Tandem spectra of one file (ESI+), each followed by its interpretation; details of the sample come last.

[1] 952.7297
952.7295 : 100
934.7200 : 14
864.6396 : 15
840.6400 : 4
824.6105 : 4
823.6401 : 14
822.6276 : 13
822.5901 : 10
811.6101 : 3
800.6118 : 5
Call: Losses from the precursor: H2O to 934.7200. Formula: undetermined. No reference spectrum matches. Eluted at 18.8 min.

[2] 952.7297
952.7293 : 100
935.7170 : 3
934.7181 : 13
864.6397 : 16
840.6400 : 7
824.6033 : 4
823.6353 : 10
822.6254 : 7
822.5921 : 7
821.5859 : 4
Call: Losses from the precursor: H2O to 934.7181. Formula: undetermined. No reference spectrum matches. Eluted at 18.8 min.

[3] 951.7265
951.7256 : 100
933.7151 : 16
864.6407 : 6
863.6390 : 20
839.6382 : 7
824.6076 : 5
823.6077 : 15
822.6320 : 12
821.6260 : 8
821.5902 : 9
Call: Losses from the precursor: H2O to 933.7151. Formula: undetermined. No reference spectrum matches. Eluted at 18.8 min.

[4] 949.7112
949.7144 : 100 = precursor
931.6990 : 16 = C57H96NaO8+ loss of H2O
881.6869 : 16 = C55H93O8+ loss of C2H5NaO
861.6198 : 15 = C52H86NaO8+ loss of C5H12O
821.5873 : 46 = C49H82NaO8+
820.6149 : 6 = C50H85NaO7+•
820.5740 : 6
819.5751 : 11 = C49H80NaO8+
653.4789 : 8 = C41H65O6+
637.4758 : 6
Call: Ion formula probably C57H98NaO9+. Eluted at 18.9 min.

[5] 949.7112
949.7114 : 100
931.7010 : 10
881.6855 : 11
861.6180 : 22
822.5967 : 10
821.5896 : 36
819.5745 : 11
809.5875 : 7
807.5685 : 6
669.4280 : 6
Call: Losses from the precursor: H2O to 931.7010. Formula: undetermined. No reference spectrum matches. Eluted at 18.9 min.

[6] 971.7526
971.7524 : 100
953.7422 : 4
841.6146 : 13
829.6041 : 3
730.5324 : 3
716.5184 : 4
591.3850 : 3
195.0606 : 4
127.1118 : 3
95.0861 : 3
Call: Losses from the precursor: H2O to 953.7422. Small ions: 127.1118 C8H15O+. Formula: undetermined. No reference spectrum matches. Eluted at 19.0 min.

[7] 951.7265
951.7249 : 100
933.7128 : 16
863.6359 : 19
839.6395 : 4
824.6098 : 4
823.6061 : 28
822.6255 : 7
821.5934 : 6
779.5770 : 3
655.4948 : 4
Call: Losses from the precursor: H2O to 933.7128. Formula: undetermined. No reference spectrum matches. Eluted at 19.0 min.

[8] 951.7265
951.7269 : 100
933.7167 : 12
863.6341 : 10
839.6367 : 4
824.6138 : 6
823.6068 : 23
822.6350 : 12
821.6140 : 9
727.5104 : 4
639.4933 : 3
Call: Losses from the precursor: H2O to 933.7167. Formula: undetermined. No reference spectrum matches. Eluted at 19.1 min.

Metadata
Source: Austrobuxus carunculatus
Preparation in this study: Fruit extracted with ethyl acetate; Agilent 6540 Q-TOF LC-MS/MS, DDA, positive ionisation.
Material: fruit
Extract: ethyl acetate
Method: Agilent 6540 Q-TOF, DDA, positive mode
Project: Austrobuxus carunculatus submission
